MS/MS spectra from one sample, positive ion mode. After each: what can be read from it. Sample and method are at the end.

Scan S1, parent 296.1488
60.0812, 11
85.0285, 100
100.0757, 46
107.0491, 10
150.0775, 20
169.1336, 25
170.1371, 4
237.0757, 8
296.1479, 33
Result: Ion C15H22NO5+, likely [M+H]+ of C15H21NO5; structure open. (p = 0.86). Retention 0.8 min.
Annotated peaks: m/z 296.1479 precursor; m/z 237.0757 C12H13O5+ (loss of C3H9N); m/z 107.0491 C7H7O+; m/z 100.0757 C5H10NO+; m/z 85.0285 C4H5O2+; m/z 60.0812 C3H10N+
Structure candidates for C15H21NO5 [M+H]+, most likely first: 0.26 4-hydroxyphenylacetoylcarnitine, C[N+](C)(C)CC(CC(=O)[O-])OC(=O)Cc1ccc(O)cc1; 0.74 not listed

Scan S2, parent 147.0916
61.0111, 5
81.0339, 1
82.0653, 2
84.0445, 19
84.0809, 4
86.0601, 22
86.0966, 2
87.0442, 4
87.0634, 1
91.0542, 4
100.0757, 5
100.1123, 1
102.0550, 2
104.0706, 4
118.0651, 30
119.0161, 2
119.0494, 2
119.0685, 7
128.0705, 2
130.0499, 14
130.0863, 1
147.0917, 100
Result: Ion formula probably C9H11N2+. This scan alone may not settle the call. Retention 0.8 min.

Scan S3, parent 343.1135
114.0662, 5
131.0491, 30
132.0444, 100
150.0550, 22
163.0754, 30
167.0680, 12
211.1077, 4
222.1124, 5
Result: Ion C14H19N2O8+, likely [M+NH4]+ of C14H15NO8; structure open. Class: Organooxygen compounds. (p = 0.79). Retention 0.7 min.
Annotated peaks: m/z 222.1124 C12H16NO3+; m/z 211.1077 C10H15N2O3+; m/z 163.0754 C10H11O2+; m/z 150.0550 C8H8NO2+; m/z 132.0444 C8H6NO+; m/z 131.0491 C9H7O+
Structure candidates for C14H15NO8 [M+NH4]+, most likely first: 0.15 O=C1Nc2ccccc2C1OC1OC(C(=O)O)C(O)C(O)C1O (in silico); 0.85 not listed

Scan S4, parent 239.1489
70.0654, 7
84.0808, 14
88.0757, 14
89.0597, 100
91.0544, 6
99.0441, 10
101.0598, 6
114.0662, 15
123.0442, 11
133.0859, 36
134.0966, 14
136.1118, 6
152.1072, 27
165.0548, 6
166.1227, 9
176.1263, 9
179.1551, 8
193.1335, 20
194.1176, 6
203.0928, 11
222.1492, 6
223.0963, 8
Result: Small ions: 166.1227 C10H16NO+, 152.1072 C9H14NO+, 136.1118 C9H14N+, 134.0966 C9H12N+, 133.0859 C6H13O3+, 114.0662 C4H8N3O+, 89.0597 C4H9O2+, 88.0757 C4H10NO+, 84.0808 C5H10N+, 70.0654 C4H8N+. Retention 0.8 min.

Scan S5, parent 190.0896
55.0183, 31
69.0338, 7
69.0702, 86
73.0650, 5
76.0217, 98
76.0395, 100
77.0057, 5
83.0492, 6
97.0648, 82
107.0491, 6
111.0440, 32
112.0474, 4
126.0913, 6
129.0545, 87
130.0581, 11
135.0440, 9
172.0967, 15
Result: Ion formula probably C8H16NO2S+. (p = 0.81). Retention 0.7 min.
Annotated peaks: m/z 126.0913 C7H12NO+ (loss of CH4OS); m/z 111.0440 C6H7O2+ (loss of C2H9NS); m/z 107.0491 C7H7O+ (loss of CH9NOS); m/z 97.0648 C6H9O+ (loss of C2H7NOS); m/z 83.0492 C5H7O+; m/z 77.0057 C2H5OS+; m/z 76.0395 C2H6NO2+; m/z 76.0217 C2H6NS+; m/z 73.0650 C4H9O+; m/z 69.0702 C5H9+; m/z 69.0338 C4H5O+; m/z 55.0183 C3H3O+

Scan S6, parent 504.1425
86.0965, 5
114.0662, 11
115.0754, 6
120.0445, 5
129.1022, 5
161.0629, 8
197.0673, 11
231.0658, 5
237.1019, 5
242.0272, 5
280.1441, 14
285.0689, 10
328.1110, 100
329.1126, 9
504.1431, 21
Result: Neutral losses: C6H8O6 to 328.1110. Small ions: 129.1022 C6H13N2O+, 115.0754 C6H11O2+, 114.0662 C4H8N3O+. Formula candidates: C23H26N3O8S+, score 0.15. Retention 0.8 min.

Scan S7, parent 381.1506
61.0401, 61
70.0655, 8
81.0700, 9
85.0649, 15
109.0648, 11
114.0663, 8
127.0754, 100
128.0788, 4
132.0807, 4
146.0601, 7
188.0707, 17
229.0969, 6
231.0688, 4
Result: Small ions: 127.0754 C7H11O2+, 114.0663 C4H8N3O+, 109.0648 C7H9O+, 85.0649 C5H9O+, 81.0700 C6H9+, 70.0655 C4H8N+. Retention 0.8 min.

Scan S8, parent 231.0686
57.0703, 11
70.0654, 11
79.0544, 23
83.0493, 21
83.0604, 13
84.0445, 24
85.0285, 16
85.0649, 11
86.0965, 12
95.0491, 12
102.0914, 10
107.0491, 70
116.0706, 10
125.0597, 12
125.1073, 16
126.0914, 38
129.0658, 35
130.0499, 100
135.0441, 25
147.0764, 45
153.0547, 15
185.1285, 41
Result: Small ions: 153.0547 C8H9O3+, 125.0597 C7H9O2+, 107.0491 C7H7O+, 95.0491 C6H7O+, 85.0649 C5H9O+, 85.0285 C4H5O2+, 83.0493 C5H7O+, 79.0544 C6H7+, 57.0703 C4H9+. Retention 0.8 min.

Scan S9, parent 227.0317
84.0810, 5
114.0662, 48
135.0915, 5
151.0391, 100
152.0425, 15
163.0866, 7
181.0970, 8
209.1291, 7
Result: Ion C8H12KO5+, likely [M+K]+ of C8H12O5; structure open. Another ion of the same compound would help confirm this. (p = 0.79). Retention 0.8 min.
Annotated peaks: m/z 151.0391 C8H7O3+ (loss of H5KO2)

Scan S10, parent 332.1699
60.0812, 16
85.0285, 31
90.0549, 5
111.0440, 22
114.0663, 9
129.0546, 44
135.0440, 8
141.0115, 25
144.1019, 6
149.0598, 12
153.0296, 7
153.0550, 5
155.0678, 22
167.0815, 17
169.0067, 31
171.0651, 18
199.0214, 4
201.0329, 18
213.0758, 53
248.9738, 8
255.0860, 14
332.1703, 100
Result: Ion C15H26NO7+, likely [M+H]+ of C15H25NO7; structure open. (p = 0.80). Retention 0.8 min.
Annotated peaks: m/z 332.1703 precursor; m/z 255.0860 C12H15O6+ (loss of C3H11NO); m/z 213.0758 C10H13O5+; m/z 171.0651 C8H11O4+; m/z 153.0550 C8H9O3+; m/z 149.0598 C9H9O2+; m/z 144.1019 C7H14NO2+; m/z 135.0440 C8H7O2+; m/z 129.0546 C6H9O3+; m/z 111.0440 C6H7O2+; m/z 90.0549 C3H8NO2+; m/z 85.0285 C4H5O2+; m/z 60.0812 C3H10N+

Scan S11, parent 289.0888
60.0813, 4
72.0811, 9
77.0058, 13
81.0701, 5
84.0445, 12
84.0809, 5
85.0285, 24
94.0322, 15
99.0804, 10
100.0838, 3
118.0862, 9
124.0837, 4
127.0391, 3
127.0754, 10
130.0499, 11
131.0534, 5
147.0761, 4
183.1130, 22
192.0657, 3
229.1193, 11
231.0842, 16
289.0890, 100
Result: Small ions: 147.0761 C5H11N2O3+, 127.0754 C7H11O2+, 127.0391 C6H7O3+, 118.0862 C5H12NO2+, 99.0804 C6H11O+, 85.0285 C4H5O2+, 84.0809 C5H10N+, 84.0445 C4H6NO+, 81.0701 C6H9+, 72.0811 C4H10N+, 60.0813 C3H10N+. Retention 0.8 min.

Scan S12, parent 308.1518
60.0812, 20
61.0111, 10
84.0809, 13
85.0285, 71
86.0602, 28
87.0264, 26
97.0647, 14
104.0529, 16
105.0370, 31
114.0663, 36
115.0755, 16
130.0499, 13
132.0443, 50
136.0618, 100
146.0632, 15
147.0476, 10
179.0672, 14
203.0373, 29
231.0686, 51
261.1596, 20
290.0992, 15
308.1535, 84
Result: Small ions: 136.0618 C5H6N5+, 130.0499 C5H8NO3+, 115.0755 C6H11O2+, 114.0663 C4H8N3O+, 97.0647 C6H9O+, 86.0602 C4H8NO+, 85.0285 C4H5O2+, 84.0809 C5H10N+, 60.0812 C3H10N+. Retention 0.7 min.

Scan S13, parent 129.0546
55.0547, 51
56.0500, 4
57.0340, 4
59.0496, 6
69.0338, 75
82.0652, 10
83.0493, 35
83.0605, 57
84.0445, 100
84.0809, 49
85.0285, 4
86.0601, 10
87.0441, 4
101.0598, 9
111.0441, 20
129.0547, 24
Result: Neutral losses: H2O to 111.0441, CH2O2 to 83.0493, C2H4O2 to 69.0338, C2H2O3 to 55.0547. Small ions: 111.0441 C6H7O2+, 101.0598 C5H9O2+, 84.0445 C4H6NO+, 83.0605 C4H7N2+, 83.0493 C5H7O+, 69.0338 C4H5O+, 59.0496 C3H7O+, 55.0547 C4H7+. Retention 0.7 min.

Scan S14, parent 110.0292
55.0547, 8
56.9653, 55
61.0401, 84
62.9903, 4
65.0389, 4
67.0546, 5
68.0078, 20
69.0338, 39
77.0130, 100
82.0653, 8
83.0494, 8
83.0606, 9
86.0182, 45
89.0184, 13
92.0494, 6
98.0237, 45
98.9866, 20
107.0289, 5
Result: Not annotated. Retention 0.8 min.

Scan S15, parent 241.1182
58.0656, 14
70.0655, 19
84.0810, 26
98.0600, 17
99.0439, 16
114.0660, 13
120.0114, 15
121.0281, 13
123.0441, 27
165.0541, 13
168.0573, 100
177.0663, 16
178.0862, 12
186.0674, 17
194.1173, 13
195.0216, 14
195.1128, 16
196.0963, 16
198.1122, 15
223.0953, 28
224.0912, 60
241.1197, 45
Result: Ion formula probably C11H17N2O4+. (p = 0.83). Retention 0.7 min.
Annotated peaks: m/z 241.1197 precursor; m/z 224.0912 C11H14NO4+ (loss of NH3); m/z 198.1122 C10H16NO3+ (loss of HNCO); m/z 196.0963 C10H14NO3+ (loss of CH3NO); m/z 195.1128 C10H15N2O2+ (loss of CH2O2); m/z 178.0862 C10H12NO2+ (loss of CH5NO2); m/z 177.0663 C9H9N2O2+ (loss of C2H8O2); m/z 165.0541 C9H9O3+ (loss of C2H8N2O); m/z 123.0441 C7H7O2+; m/z 121.0281 C7H5O2+; m/z 99.0439 C5H7O2+; m/z 98.0600 C5H8NO+; m/z 84.0810 C5H10N+; m/z 70.0655 C4H8N+; m/z 58.0656 C3H8N+

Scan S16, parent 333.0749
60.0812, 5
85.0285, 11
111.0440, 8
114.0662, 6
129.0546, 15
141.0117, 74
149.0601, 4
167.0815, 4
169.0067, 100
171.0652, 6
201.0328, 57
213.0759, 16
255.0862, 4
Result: [M+H]+ of C12H16N2O7S, probably COC(=O)Cc1cn(C2OC(CO)C(O)C2O)c(=S)[nH]c1=O. Class: Pyrimidine nucleosides. (p = 0.73). Retention 0.8 min.
Annotated peaks: m/z 255.0862 C12H15O6+ (loss of H2N2OS); m/z 213.0759 C10H13O5+; m/z 201.0328 C7H9N2O3S+; m/z 171.0652 C8H11O4+; m/z 169.0067 C6H5N2O2S+; m/z 167.0815 C8H11N2O2+; m/z 149.0601 C9H9O2+; m/z 141.0117 C5H5N2OS+; m/z 129.0546 C6H9O3+; m/z 111.0440 C6H7O2+; m/z 85.0285 C4H5O2+; m/z 60.0812 C3H10N+
Structure candidates, most likely first: 0.73 COC(=O)Cc1cn(C2OC(CO)C(O)C2O)c(=S)[nH]c1=O as [M+H]+; 0.04 COC(=O)CSc1[nH]c(=O)cc[n+]1C1OC(CO)C(O)C1O as [M+H]+; 0.23 not listed

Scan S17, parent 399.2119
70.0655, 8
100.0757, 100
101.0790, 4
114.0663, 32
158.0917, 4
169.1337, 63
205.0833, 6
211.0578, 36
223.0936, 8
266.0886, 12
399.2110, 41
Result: Small ions: 169.1337 C9H17N2O+, 114.0663 C4H8N3O+, 100.0757 C5H10NO+, 70.0655 C4H8N+. Retention 0.7 min.

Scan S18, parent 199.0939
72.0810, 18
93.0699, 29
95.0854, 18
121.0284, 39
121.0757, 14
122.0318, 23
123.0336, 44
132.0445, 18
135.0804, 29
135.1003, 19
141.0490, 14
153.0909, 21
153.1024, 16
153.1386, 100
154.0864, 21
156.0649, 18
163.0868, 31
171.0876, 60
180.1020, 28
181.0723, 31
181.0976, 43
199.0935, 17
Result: Small ions: 171.0876 C6H11N4O2+, 154.0864 C8H12NO2+, 153.1024 C8H13N2O+, 121.0757 C7H9N2+. Retention 0.8 min.

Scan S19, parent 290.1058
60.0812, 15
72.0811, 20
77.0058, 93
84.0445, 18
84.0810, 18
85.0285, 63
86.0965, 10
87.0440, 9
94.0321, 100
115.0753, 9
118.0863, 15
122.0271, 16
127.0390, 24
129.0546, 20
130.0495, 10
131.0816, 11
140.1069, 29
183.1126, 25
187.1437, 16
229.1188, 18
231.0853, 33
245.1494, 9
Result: Small ions: 140.1069 C8H14NO+, 130.0495 C5H8NO3+, 129.0546 C6H9O3+, 127.0390 C6H7O3+, 118.0863 C5H12NO2+, 115.0753 C6H11O2+, 87.0440 C4H7O2+, 86.0965 C5H12N+, 85.0285 C4H5O2+, 84.0810 C5H10N+, 84.0445 C4H6NO+, 72.0811 C4H10N+, 60.0812 C3H10N+. Formula candidates: C12H20NO5S+, score 0.15. Retention 0.7 min.

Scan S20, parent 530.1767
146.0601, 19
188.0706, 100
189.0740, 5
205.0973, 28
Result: Formula candidates: C25H28N3O10+, score 0.10. Retention 0.8 min.

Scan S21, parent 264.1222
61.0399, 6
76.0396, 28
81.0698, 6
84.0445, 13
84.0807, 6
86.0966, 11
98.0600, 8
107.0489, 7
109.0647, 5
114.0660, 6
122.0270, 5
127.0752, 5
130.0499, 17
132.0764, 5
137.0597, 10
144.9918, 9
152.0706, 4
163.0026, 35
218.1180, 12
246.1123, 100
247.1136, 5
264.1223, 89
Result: Ion formula probably C14H18NO4+. This scan alone may not settle the call. (p = 0.80). Retention 0.7 min.
Annotated peaks: m/z 264.1223 precursor; m/z 246.1123 C14H16NO3+ (loss of H2O); m/z 218.1180 C13H16NO2+ (loss of CH2O2); m/z 152.0706 C8H10NO2+; m/z 137.0597 C8H9O2+; m/z 130.0499 C5H8NO3+; m/z 127.0752 C7H11O2+; m/z 109.0647 C7H9O+; m/z 107.0489 C7H7O+; m/z 98.0600 C5H8NO+; m/z 86.0966 C5H12N+; m/z 84.0807 C5H10N+; m/z 84.0445 C4H6NO+; m/z 81.0698 C6H9+; m/z 76.0396 C2H6NO2+

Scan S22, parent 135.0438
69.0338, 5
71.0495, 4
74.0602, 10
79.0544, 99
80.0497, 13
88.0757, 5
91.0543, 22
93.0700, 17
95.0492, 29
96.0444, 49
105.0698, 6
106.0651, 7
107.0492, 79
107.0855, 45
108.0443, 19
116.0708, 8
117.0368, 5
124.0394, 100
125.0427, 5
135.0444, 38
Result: The ion is C8H7O2+. Retention 0.8 min.

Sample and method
Organism or sample type: Homo sapiens
MS platform: Q Exactive
Material: urine
Method: C18 RP-UHPLC, positive mode, Q Exactive
Study: IIN - Seed Urine Data
